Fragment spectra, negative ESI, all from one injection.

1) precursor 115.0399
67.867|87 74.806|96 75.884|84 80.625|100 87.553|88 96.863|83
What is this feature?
The ion is C5H7O3-. This scan alone may not settle the call. Much of the strong signal is not assigned to this ion. The spectrum may be mixed. Eluted at 1182 s. Energy setting: 35.

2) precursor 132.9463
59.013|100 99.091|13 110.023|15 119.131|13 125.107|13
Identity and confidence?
Ion formula probably CH3Cl2O3-. This ion alone may not settle the call. Much of the strong signal is not assigned to this ion. Eluted at 1184 s. Energy setting: 35.

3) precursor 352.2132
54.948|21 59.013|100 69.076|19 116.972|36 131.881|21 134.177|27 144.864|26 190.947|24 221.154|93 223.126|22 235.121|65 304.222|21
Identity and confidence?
Candidate ion formulas, none certain: C19H30NO5- (score 0.60, explains 39%). The first would be C19H31NO5 as [M-H]-. Assuming C19H30NO5-: assigned ions: 221.154 C14H21O2-, 59.013 C2H3O2-. The spectrum may be mixed. Eluted at 1180 s. Energy setting: 35.

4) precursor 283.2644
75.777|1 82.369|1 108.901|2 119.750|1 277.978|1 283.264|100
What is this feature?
The ion is C18H35O2-. This scan alone may not settle the call. Eluted at 1188 s. Energy setting: 35.

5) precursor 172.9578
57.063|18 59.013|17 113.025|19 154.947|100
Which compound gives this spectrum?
Likely inorganic or metal-containing ion. This scan alone may not settle the call. Confidence 0.78. Eluted at 1183 s. Energy setting: 35.

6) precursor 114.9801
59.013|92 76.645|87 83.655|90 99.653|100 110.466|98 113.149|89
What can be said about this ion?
Ion formula probably CH4ClO4-. This ion alone may not settle the call. Much of the strong signal is not assigned to this ion. The spectrum may be mixed. Eluted at 1187 s. Energy setting: 35.

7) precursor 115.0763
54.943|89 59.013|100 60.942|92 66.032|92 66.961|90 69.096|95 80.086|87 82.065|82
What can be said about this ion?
The ion is C6H11O2-. Much of the strong signal is not assigned to this ion. The spectrum may be mixed. Eluted at 1183 s. Energy setting: 35.

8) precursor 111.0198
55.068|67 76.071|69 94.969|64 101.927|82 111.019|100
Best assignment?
Ion formula probably C4H3N2O2-. Much of the strong signal is not assigned to this ion. Eluted at 1186 s. Energy setting: 35.

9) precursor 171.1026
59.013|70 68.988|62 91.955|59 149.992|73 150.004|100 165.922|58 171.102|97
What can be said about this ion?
Ion formula probably C9H15O3-. Much of the strong signal is not assigned to this ion. Eluted at 1180 s. Energy setting: 35.

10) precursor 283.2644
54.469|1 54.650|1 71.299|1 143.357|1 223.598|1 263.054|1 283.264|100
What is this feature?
Ion formula probably C18H35O2-. This scan alone may not settle the call. Eluted at 1182 s. Energy setting: 35.

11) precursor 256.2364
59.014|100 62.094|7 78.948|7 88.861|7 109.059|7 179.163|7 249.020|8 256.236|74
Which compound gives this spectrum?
C16H31O2-; most likely C16H32O2 as [M-H]-. No structure assigned. Likely class: Fatty Acyls. What was isolated is the M+1 isotope of that ion. Confidence 0.88. Eluted at 1188 s. Energy setting: 35.

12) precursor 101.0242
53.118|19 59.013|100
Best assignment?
Ion formula probably C4H5O3-. This scan alone may not settle the call. Confidence 0.88. Eluted at 1183 s. Energy setting: 35.
Fragment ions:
  59.013: C2H3O2- (loss of C2H2O)

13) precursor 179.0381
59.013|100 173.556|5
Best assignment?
C6H11O4S-; most likely C6H12O4S as [M-H]-. No structure assigned. Confidence 0.90. Eluted at 1185 s. Energy setting: 35.
Fragment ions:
  59.013: C2H3O2- (loss of C4H8O2S)

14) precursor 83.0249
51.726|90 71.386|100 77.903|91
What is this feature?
The ion is C3H3N2O-. This scan alone may not settle the call. Much of the strong signal is not assigned to this ion. Eluted at 1185 s. Energy setting: 35.

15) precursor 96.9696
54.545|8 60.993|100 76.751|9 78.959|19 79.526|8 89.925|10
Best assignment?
Ion formula probably CH2ClO3-. Confidence 0.88. Eluted at 1184 s. Energy setting: 35.
Fragment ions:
  78.959: CClO2- (loss of H2O)
  60.993: CHO3- (loss of HCl)
Chance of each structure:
  chloromethanetriol, OC(O)(O)Cl as [M-H]- 0.26
  Carbonic acid, O=C(O)O as [M+Cl]- 0.15
  other 0.59

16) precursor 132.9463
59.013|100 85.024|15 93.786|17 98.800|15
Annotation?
Ion formula probably CH3Cl2O3-. This ion alone may not settle the call. Much of the strong signal is not assigned to this ion. Eluted at 1179 s. Energy setting: 35.

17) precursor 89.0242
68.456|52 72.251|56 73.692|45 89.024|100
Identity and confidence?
Ion formula probably C3H5O3-. May be an in-source fragment. Much of the strong signal is not assigned to this ion. Eluted at 1181 s. Energy setting: 35.

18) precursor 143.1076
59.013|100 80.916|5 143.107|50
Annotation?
C8H15O2-; most likely C8H16O2 as [M-H]-. No structure assigned. Confidence 0.79. Eluted at 1182 s. Energy setting: 35.
Fragment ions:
  143.107: C8H15O2- precursor
  59.013: C2H3O2- (loss of C6H12)
Chance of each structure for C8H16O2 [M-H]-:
  octanoate, CCCCCCCC(=O)O 0.33
  Hexyl acetate, CCCCCCOC(C)=O 0.04
  other 0.63

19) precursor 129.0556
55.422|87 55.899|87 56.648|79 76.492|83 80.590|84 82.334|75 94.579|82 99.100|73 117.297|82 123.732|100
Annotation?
Ion formula probably C6H9O3-. This scan alone may not settle the call. Much of the strong signal is not assigned to this ion. Eluted at 1182 s. Energy setting: 35.

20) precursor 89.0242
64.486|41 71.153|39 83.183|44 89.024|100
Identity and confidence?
Ion formula probably C3H5O3-. May be an in-source fragment. Much of the strong signal is not assigned to this ion. Eluted at 1186 s. Energy setting: 35.

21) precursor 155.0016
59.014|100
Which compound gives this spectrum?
Ion formula probably C3H7O5S-. The call may need more than this one scan. Confidence 0.84. Eluted at 1179 s. Energy setting: 35.
Fragment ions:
  59.014: C2H3O2- (loss of CH4O3S)
Chance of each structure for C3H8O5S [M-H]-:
  LLQ, O=S(=O)(O)CC(O)CO 0.45
  2,2-dihydroxypropane-1-sulfonic acid, CC(O)(O)CS(=O)(=O)O 0.03
  other 0.52

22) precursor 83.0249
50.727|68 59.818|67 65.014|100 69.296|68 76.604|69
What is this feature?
The ion is C3H3N2O-. This scan alone may not settle the call. Much of the strong signal is not assigned to this ion. Eluted at 1178 s. Energy setting: 35.

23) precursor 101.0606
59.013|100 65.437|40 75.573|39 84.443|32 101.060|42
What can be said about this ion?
The ion is C5H9O2-. This scan alone may not settle the call. Eluted at 1187 s. Energy setting: 35.

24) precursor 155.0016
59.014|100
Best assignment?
Ion formula probably C3H7O5S-. The call may need more than this one scan. Confidence 0.84. Eluted at 1184 s. Energy setting: 35.
Fragment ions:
  59.014: C2H3O2- (loss of CH4O3S)
Chance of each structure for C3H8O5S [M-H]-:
  LLQ, O=S(=O)(O)CC(O)CO 0.45
  2,2-dihydroxypropane-1-sulfonic acid, CC(O)(O)CS(=O)(=O)O 0.03
  other 0.52

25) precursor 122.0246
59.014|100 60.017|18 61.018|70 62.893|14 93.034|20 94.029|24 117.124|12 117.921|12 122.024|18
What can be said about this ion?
C6H4NO2-; most likely C6H5NO2 as [M-H]-. No structure assigned. Eluted at 1179 s. Energy setting: 35.

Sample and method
Organism: Vibrio cholerae
MS platform: Thermo Fusion Orbitrap
Material: bacterial cells
Method: hilic neg
Strain: N16961 background
Sample: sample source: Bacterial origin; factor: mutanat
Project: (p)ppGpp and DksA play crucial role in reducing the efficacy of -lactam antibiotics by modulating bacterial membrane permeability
